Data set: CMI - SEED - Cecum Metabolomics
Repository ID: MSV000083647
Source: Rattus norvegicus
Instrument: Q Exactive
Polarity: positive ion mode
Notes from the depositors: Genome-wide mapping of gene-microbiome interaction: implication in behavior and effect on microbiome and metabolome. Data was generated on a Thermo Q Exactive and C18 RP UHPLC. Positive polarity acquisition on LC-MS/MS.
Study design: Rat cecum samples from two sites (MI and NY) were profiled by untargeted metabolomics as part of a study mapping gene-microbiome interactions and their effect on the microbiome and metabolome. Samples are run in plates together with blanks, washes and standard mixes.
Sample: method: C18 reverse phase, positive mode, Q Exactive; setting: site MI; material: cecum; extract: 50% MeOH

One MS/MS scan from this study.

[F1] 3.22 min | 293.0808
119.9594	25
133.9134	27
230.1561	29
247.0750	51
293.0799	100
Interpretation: Composition C18H13O4+; not identified further.
